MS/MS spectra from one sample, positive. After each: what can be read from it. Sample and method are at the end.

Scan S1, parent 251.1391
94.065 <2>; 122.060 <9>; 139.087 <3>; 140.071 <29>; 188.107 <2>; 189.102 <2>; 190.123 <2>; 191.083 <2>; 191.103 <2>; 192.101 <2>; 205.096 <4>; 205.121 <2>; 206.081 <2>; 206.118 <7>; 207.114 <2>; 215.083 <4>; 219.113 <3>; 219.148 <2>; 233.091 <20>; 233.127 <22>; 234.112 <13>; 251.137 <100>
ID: Losses from the precursor: NH3 to 234.112, CH4O to 219.113, CH3NO to 206.118, C2H6O to 205.096. Small ions: 140.071 C7H10NO2+, 139.087 C7H11N2O+, 122.060 C7H8NO+. Retention time: 2.8 min.

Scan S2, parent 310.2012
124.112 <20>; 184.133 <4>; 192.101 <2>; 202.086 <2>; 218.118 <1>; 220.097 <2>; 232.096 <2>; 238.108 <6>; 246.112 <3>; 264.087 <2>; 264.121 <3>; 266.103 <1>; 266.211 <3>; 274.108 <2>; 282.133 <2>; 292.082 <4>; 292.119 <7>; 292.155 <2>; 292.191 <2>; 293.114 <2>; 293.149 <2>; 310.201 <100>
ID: Losses from the precursor: H2O to 292.191, CO2 to 266.211. Small ions: 124.112 C8H14N+. Retention time: 2.9 min.

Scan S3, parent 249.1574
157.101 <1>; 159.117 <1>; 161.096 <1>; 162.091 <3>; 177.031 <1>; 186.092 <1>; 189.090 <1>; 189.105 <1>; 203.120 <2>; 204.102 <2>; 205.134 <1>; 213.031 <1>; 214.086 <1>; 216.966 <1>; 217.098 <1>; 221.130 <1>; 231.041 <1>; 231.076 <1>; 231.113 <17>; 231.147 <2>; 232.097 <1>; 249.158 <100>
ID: The ion is C12H22N2NaO2+. Another ion of the same compound would help confirm this. Retention time: 2.9 min.

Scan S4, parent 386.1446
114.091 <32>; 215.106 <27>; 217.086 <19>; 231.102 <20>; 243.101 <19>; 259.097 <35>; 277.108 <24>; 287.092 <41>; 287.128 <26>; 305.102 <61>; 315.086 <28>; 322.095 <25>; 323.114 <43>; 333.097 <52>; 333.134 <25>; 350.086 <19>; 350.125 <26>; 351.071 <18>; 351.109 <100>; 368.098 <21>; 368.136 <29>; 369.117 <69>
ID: Main product ions: 369.117 C17H21O9+, 333.097 C17H17O7+, 305.102 C16H17O6+. The ion is C17H24NO9+. Confidence 1.00. Retention time: 2.7 min.

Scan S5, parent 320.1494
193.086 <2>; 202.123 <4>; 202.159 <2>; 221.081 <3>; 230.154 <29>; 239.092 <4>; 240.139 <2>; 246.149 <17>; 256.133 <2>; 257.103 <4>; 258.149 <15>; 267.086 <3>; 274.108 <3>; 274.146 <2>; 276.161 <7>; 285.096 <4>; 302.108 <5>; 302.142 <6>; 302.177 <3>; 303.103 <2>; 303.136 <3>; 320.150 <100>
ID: Assigned ions: 246.149 C15H20NO2+, 230.154 C15H20NO+. Likely formula C17H21NO5 ([M+H]+, ion C17H22NO5+). Confidence 0.85. Retention time: 2.9 min.

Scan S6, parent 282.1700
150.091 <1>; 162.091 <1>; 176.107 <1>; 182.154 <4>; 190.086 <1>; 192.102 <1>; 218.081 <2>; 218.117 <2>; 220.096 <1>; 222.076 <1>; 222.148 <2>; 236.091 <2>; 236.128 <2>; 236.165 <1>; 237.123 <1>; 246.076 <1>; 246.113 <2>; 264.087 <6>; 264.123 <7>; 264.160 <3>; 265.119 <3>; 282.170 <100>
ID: Assigned ions: 264.160 C15H22NO3+, 222.148 C13H20NO2+, 182.154 C11H20NO+. Likely formula C15H23NO4 ([M+H]+, ion C15H24NO4+). Confidence 0.73. Retention time: 2.8 min.

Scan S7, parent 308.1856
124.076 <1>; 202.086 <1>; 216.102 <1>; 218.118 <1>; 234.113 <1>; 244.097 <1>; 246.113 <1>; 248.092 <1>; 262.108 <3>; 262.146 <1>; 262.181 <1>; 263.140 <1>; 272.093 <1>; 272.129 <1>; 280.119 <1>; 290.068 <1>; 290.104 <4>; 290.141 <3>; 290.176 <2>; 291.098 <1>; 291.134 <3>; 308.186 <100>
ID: Tentative composition C17H26NO4+. This scan alone may not settle the call. Retention time: 2.9 min.

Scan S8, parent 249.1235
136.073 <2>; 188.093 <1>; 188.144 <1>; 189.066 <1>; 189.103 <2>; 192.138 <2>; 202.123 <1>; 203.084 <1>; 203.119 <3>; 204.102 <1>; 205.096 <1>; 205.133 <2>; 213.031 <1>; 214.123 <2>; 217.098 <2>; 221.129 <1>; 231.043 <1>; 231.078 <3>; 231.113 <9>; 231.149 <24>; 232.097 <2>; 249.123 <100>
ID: Tentative composition C13H17N2O3+. This scan alone may not settle the call. Retention time: 2.6 min.

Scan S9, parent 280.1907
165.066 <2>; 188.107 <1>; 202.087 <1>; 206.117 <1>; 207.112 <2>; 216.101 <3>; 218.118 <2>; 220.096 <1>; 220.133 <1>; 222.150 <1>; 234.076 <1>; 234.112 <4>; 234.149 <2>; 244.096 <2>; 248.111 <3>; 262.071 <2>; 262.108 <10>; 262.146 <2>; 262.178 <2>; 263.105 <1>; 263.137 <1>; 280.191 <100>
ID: Tentative composition C16H26NO3+. This scan alone may not settle the call. Retention time: 2.6 min.

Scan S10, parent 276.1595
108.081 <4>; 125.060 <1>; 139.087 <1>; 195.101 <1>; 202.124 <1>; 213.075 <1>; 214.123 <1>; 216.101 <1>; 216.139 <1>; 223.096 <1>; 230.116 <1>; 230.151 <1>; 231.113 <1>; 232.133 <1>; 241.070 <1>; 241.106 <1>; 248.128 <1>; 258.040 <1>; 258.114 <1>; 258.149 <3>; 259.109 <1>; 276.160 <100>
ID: The ion is C16H22NO3+. This scan alone may not settle the call. Confidence 0.98. Retention time: 2.8 min.

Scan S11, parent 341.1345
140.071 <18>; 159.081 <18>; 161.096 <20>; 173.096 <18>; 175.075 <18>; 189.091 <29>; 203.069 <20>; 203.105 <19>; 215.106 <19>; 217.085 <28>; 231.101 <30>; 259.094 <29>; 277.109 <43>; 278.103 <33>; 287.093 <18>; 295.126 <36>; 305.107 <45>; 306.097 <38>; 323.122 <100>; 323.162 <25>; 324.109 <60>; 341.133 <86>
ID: The ion is C15H21N2O7+. Another ion of the same compound would help confirm this. Confidence 0.96. Retention time: 2.7 min.

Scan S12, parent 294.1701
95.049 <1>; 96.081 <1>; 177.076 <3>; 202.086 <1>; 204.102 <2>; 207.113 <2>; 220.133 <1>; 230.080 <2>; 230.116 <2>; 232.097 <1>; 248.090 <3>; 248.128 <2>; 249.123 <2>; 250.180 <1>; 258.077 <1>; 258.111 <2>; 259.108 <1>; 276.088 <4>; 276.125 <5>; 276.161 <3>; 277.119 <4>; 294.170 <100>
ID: Fragment formulas: 248.128 C14H18NO3+, 204.102 C12H14NO2+. Tentative composition C16H24NO4+. Retention time: 2.6 min.

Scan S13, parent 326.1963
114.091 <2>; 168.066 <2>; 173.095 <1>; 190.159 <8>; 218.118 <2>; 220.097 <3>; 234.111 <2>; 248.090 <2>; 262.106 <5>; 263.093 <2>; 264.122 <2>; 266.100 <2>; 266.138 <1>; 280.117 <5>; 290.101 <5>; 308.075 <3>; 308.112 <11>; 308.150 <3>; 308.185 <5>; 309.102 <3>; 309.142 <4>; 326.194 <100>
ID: Reads as calcium adduct ion (CaC11H32N3O5+). Confidence 0.65. Retention time: 2.7 min.

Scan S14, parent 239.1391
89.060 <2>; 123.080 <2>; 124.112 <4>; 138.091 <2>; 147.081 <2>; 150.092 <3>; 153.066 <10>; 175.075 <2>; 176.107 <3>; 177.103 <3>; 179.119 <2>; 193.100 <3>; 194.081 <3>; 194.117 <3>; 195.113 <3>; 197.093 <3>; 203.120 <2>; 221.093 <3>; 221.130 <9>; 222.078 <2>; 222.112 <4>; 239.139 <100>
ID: Likely formula C12H18N2O3 ([M+H]+, ion C12H19N2O3+). Confidence 0.77. Retention time: 2.9 min.

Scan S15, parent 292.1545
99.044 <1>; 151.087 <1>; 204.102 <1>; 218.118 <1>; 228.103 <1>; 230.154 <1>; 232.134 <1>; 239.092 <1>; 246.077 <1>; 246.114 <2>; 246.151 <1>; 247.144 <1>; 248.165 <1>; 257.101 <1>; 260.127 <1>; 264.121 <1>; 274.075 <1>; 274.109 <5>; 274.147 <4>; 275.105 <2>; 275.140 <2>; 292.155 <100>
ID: Likely formula C16H21NO4 ([M+H]+, ion C16H22NO4+). Retention time: 2.7 min.

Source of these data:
Source given for the study: environmental samples
MS platform: Q Exactive
Material: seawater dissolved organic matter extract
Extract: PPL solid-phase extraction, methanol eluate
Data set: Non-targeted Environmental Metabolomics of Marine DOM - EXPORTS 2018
